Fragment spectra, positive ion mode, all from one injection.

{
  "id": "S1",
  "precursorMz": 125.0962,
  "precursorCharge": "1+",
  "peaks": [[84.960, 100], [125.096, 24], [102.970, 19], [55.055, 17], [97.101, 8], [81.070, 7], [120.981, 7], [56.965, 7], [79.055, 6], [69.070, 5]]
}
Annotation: Ion C8H13O+, likely [M+H]+ of C8H12O; structure open. Some main peaks are unassigned, so the spectrum may be mixed. Elutes at 245 s.

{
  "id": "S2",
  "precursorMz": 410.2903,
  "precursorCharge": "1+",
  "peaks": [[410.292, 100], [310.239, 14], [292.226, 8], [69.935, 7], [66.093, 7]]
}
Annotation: Best ion formula, uncertain: C23H40NO5+. Elutes at 247 s.

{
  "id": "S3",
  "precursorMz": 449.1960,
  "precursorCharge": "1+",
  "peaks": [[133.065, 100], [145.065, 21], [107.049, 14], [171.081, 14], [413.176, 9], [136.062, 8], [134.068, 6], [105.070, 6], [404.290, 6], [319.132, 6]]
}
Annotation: Ion C27H29O6+, likely [M+H]+ of C27H28O6; structure open. Estimated probability 0.88. Elutes at 248 s.
Peak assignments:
- 105.070 = C8H9+
- 107.049 = C7H7O+
- 133.065 = C9H9O+
- 145.065 = C10H9O+
- 171.081 = C12H11O+
- 319.132 = C21H19O3+ loss of C6H10O3
- 413.176 = C27H25O4+ loss of 2 H2O

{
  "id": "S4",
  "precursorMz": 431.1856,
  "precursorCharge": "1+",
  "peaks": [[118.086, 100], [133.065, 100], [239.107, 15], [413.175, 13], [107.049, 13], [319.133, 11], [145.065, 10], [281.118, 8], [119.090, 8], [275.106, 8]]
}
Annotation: Ion formula C27H27O5+; adduct and structure open. A better scan would help confirm this. Estimated probability 0.92. Elutes at 248 s.
Peak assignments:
- 107.049 = C7H7O+
- 133.065 = C9H9O+
- 145.065 = C10H9O+
- 239.107 = C16H15O2+ loss of C11H12O3
- 275.106 = C19H15O2+ loss of C8H12O3
- 281.118 = C18H17O3+ loss of C9H10O2
- 319.133 = C21H19O3+ loss of C6H8O2
- 413.175 = C27H25O4+ loss of H2O

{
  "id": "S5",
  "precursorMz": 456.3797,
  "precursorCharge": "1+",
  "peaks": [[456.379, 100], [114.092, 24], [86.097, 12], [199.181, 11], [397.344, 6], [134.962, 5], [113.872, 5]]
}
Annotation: Ion C25H50N3O4+, likely [M+H]+ of C25H49N3O4; structure open. A better scan would help confirm this. Estimated probability 0.72. Elutes at 248 s.
Peak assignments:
- 86.097 = C5H12N+
- 114.092 = C6H12NO+
- 199.181 = C11H23N2O+
- 397.344 = C23H45N2O3+ loss of C2H5NO
- 456.379 = C25H50N3O4+ precursor
Structure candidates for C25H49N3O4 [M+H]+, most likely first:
- CC(=O)NCCCCNCCCCCNC(=O)CCCCCCCCCCCCC(=O)O (in silico): 0.15
- other: 0.85

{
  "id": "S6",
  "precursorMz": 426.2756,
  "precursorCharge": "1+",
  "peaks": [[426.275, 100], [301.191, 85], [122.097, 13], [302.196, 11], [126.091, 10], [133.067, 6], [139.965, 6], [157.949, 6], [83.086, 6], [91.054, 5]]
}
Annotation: Best ion formula, uncertain: C25H36N3O3+. Estimated probability 0.69. Elutes at 249 s.
Peak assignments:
- 83.086 = C6H11+
- 91.054 = C7H7+
- 122.097 = C8H12N+
- 126.091 = C7H12NO+
- 301.191 = C18H25N2O2+ loss of C7H11NO
- 426.275 = C25H36N3O3+ precursor

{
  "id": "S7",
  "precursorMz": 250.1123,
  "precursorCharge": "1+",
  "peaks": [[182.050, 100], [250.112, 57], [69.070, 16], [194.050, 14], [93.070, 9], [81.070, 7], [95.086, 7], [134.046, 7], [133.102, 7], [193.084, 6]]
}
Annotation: Tentatively N-(3-methylbut-2-enyl)-2-methylsulfanyl-7H-purin-6-amine, CSc1nc(NCC=C(C)C)c2[nH]cnc2n1 (C11H15N5S, [M+H]+). Estimated probability 0.58. Elutes at 251 s.
Peak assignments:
- 69.070 = C5H9+ loss of C6H7N5S
- 81.070 = C6H9+ loss of C5H7N5S
- 93.070 = C7H9+ loss of C4H7N5S
- 95.086 = C7H11+ loss of C4H5N5S
- 134.046 = C5H4N5+ loss of C6H12S
- 182.050 = C6H8N5S+ loss of C5H8
- 194.050 = C7H8N5S+ loss of C4H8
- 250.112 = C11H16N5S+ precursor
Structure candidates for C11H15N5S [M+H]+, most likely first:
- N-(3-methylbut-2-enyl)-2-methylsulfanyl-7H-purin-6-amine, CSc1nc(NCC=C(C)C)c2[nH]cnc2n1: 0.58
- other: 0.42

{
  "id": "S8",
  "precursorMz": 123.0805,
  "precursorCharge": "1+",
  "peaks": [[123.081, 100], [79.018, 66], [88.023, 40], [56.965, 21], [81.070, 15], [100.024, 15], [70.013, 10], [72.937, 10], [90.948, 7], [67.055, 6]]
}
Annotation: Ion C8H11O+, likely [M+H]+ of C8H10O; structure open. Elutes at 252 s.

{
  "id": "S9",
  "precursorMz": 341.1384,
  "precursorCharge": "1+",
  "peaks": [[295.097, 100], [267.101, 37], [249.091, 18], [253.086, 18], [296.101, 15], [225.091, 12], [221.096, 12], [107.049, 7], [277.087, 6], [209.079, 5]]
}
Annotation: Ion C20H21O5+, likely [M+H]+ of C20H20O5; structure open. Estimated probability 0.84. Elutes at 254 s.
Peak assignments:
- 107.049 = C7H7O+
- 221.096 = C16H13O+ loss of C4H8O4
- 225.091 = C15H13O2+ loss of C5H8O3
- 249.091 = C17H13O2+ loss of C3H8O3
- 253.086 = C16H13O3+ loss of C4H8O2
- 277.087 = C18H13O3+ loss of C2H8O2
- 295.097 = C18H15O4+ loss of C2H6O
Structure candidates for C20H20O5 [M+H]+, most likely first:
- CCOC1(C)c2ccc3c(c2CCC1O)C(=O)C(=O)c1c(C)coc1-3: 0.10
- CCOC(=O)C1C(C)COC12OC(=O)c1c2ccc2c(C)cccc12: 0.05
- 3-[6-(3-ethoxy-3-oxopropyl)dibenzofuran-4-yl]propanoic acid, CCOC(=O)CCc1cccc2c1oc1c(CCC(=O)O)cccc12: 0.04
- other: 0.81

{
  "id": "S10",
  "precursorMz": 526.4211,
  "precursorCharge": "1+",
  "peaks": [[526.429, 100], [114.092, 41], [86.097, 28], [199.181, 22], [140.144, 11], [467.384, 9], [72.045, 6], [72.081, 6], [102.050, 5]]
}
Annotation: Low-mass fragments fit 140.144 C9H18N+, 114.092 C6H12NO+, 86.097 C5H12N+, 72.081 C4H10N+, 72.045 C3H6NO+. Candidate ion formulas, none certain: C29H56N3O5+ (score 0.19, explains 92%). Elutes at 256 s.

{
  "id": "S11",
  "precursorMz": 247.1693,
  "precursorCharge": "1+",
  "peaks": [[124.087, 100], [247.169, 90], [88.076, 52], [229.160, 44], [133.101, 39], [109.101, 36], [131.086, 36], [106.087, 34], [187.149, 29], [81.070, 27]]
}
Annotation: Ion formula C16H23O2+; adduct and structure open. Estimated probability 0.97. Elutes at 259 s.
Peak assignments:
- 81.070 = C6H9+ loss of C10H14O2
- 109.101 = C8H13+ loss of C8H10O2
- 131.086 = C10H11+ loss of C6H12O2
- 133.101 = C10H13+ loss of C6H10O2
- 187.149 = C14H19+ loss of C2H4O2
- 229.160 = C16H21O+ loss of H2O
- 247.169 = C16H23O2+ precursor

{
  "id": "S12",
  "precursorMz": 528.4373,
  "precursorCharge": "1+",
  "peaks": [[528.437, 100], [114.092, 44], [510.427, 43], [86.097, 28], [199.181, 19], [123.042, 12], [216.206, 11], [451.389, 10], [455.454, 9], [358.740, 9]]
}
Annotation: Ion C29H58N3O5+, likely [M+H]+ of C29H57N3O5; structure open. Estimated probability 0.72. Elutes at 261 s.
Peak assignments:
- 86.097 = C5H12N+
- 114.092 = C6H12NO+
- 123.042 = C5H5N3O+•
- 199.181 = C11H23N2O+
- 451.389 = C27H51N2O3+ loss of C2H7NO2
- 510.427 = C29H56N3O4+ loss of H2O
- 528.437 = C29H58N3O5+ precursor

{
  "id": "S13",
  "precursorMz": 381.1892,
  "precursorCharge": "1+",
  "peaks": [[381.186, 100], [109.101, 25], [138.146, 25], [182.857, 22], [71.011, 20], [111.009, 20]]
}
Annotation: Best ion formula, uncertain: C18H30NaO7+. A better scan would help confirm this. Elutes at 261 s.

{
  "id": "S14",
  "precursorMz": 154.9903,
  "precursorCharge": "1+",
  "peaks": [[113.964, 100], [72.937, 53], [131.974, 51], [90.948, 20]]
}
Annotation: Likely inorganic or metal-containing ion. Estimated probability 0.80. Elutes at 261 s.

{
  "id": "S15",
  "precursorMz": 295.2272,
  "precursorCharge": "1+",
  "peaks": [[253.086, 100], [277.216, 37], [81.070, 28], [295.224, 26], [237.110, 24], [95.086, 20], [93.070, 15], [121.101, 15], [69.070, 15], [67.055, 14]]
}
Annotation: Ion formula C18H31O3+; adduct and structure open. Estimated probability 1.00. Elutes at 263 s.
Peak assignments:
- 67.055 = C5H7+
- 69.070 = C5H9+
- 81.070 = C6H9+
- 93.070 = C7H9+
- 95.086 = C7H11+
- 121.101 = C9H13+ loss of C9H18O3
- 277.216 = C18H29O2+ loss of H2O
- 295.224 = C18H31O3+ precursor

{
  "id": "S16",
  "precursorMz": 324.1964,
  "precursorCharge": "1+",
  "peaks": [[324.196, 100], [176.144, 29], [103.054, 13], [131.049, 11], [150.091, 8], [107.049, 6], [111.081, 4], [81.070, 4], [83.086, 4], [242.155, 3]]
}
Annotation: Ion formula C21H26NO2+; adduct and structure open. A better scan would help confirm this. Estimated probability 0.97. Elutes at 263 s.
Peak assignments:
- 81.070 = C6H9+
- 83.086 = C6H11+
- 103.054 = C8H7+
- 107.049 = C7H7O+
- 111.081 = C7H11O+
- 131.049 = C9H7O+ loss of C12H19NO
- 150.091 = C9H12NO+ loss of C12H14O
- 176.144 = C12H18N+ loss of C9H8O2
- 242.155 = C16H20NO+ loss of C5H6O
- 324.196 = C21H26NO2+ precursor

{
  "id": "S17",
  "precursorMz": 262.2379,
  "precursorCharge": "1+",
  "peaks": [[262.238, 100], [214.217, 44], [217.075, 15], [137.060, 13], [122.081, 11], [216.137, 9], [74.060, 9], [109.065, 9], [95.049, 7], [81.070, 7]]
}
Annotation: Best ion formula, uncertain: C14H32NO3+. Estimated probability 0.70. Elutes at 264 s.
Peak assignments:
- 74.060 = C3H8NO+ loss of C11H24O2
- 81.070 = C6H9+ loss of C8H23NO3
- 95.049 = C6H7O+ loss of C8H25NO2
- 109.065 = C7H9O+ loss of C7H23NO2
- 122.081 = C4H12NO3+ loss of C10H20
- 214.217 = C13H28NO+ loss of CH4O2
- 262.238 = C14H32NO3+ precursor
Structure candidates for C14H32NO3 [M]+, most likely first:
- CCCCCCCCCC[N+](CO)(CO)CCO (in silico): 0.11
- CCCCCCCCCC[N+](O)(CCO)CCO (in silico): 0.06
- other: 0.83

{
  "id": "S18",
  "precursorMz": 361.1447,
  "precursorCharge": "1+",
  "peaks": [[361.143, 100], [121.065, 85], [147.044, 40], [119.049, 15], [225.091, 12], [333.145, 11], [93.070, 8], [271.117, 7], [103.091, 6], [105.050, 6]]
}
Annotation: Low-mass fragments fit 121.065 C8H9O+, 93.070 C7H9+. Candidate ion formulas, none certain: C23H21O4+ (score 0.28, explains 70%). Elutes at 265 s.

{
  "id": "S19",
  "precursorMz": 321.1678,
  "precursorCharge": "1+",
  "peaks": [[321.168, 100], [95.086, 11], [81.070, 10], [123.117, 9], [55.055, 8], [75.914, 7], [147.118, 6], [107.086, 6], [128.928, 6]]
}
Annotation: Best ion formula, uncertain: C16H26NaO5+. A better scan would help confirm this. Estimated probability 0.69. Elutes at 265 s.
Peak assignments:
- 55.055 = C4H7+
- 81.070 = C6H9+
- 95.086 = C7H11+
- 107.086 = C8H11+
- 123.117 = C9H15+ loss of C7H11NaO5
- 147.118 = C11H15+ loss of C5H11NaO5
- 321.168 = C16H26NaO5+ precursor
Structure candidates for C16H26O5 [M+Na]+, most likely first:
- Artemether, COC1OC2OC3(C)CCC4C(C)CCC(C1C)C24OO3: 0.30
- other: 0.70

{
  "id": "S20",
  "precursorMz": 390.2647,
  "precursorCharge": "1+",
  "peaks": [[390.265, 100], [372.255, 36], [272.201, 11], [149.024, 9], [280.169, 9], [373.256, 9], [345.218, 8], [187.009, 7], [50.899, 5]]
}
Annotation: Best ion formula, uncertain: C23H36NO4+. A better scan would help confirm this. Elutes at 265 s.

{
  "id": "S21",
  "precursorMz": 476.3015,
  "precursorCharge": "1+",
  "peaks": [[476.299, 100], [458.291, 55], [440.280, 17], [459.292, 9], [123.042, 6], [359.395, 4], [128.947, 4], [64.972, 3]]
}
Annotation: Ion C27H42NO6+, likely [M+H]+ of C27H41NO6; structure open. Estimated probability 0.90. Elutes at 267 s.
Peak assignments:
- 440.280 = C27H38NO4+ loss of 2 H2O
- 458.291 = C27H40NO5+ loss of H2O
- 476.299 = C27H42NO6+ precursor

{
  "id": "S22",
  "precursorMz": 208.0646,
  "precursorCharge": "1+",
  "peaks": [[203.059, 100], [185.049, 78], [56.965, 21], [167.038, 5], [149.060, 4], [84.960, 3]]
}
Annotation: Likely calcium adduct ion: CaC9H14NO2+. Estimated probability 0.76. Elutes at 271 s.

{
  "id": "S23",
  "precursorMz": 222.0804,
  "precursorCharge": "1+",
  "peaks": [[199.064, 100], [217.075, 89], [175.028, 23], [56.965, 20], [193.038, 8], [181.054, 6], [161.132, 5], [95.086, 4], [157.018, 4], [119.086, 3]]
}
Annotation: Likely calcium adduct ion: CaC10H16NO2+. Estimated probability 0.53. Elutes at 272 s.

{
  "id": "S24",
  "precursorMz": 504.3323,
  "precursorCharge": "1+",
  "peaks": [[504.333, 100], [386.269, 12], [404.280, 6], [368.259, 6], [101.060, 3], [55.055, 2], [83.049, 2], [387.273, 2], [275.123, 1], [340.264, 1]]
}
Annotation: Ion C29H46NO6+, likely [M+H]+ of C29H45NO6; structure open. Estimated probability 0.76. Elutes at 272 s.
Peak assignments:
- 55.055 = C4H7+
- 83.049 = C5H7O+
- 101.060 = C5H9O2+
- 340.264 = C23H34NO+ loss of C6H12O5
- 368.259 = C24H34NO2+ loss of C5H12O4
- 386.269 = C24H36NO3+ loss of C5H10O3
- 404.280 = C24H38NO4+ loss of C5H8O2
- 504.333 = C29H46NO6+ precursor

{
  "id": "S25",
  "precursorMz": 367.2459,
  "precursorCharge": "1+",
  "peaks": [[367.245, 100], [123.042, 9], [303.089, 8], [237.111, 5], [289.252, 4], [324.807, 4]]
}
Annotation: Best ion formula, uncertain: C19H36NaO5+. Elutes at 272 s.

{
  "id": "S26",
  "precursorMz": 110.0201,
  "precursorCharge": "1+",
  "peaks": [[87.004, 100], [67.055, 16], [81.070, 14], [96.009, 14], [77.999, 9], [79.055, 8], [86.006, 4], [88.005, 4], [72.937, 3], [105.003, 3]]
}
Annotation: Unassigned. Elutes at 274 s.

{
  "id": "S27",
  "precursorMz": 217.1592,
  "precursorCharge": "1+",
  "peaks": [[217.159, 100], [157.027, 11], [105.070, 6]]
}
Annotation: Ion formula C15H21O+; adduct and structure open. A better scan would help confirm this. Elutes at 277 s.

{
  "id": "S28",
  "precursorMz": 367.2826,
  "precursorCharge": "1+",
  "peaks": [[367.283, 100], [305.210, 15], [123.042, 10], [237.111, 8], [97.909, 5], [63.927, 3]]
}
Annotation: Best ion formula, uncertain: C20H40NaO4+. Estimated probability 0.89. Elutes at 281 s.
Peak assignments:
- 123.042 = C5H8NaO2+
- 367.283 = C20H40NaO4+ precursor

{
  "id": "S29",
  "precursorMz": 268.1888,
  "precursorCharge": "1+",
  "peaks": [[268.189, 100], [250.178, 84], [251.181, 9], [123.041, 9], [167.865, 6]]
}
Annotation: Best ion formula, uncertain: C13H27NNaO3+. A better scan would help confirm this. Estimated probability 0.73. Elutes at 281 s.
Peak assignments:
- 123.041 = C5H8NaO2+ loss of C8H19NO
- 250.178 = C13H25NNaO2+ loss of H2O
- 268.189 = C13H27NNaO3+ precursor

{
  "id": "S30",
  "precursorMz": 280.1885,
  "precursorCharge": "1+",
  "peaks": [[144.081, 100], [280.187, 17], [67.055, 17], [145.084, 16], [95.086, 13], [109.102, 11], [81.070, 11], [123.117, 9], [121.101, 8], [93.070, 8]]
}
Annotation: Low-mass fragments fit 123.117 C9H15+, 109.102 C8H13+, 95.086 C7H11+, 81.070 C6H9+, 67.055 C5H7+. Elutes at 281 s.

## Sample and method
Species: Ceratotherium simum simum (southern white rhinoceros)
Mass spectrometer: Q Exactive
Method: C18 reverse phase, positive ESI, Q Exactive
Latitude and longitude as deposited: 32.88 N, 117.23 W
Sex: female
Extract: methanol-water (1:1)
Material: feces
Health: healthy
Setting: zoo
Dataset: SD Zoo - Rhino fecal samples 2019
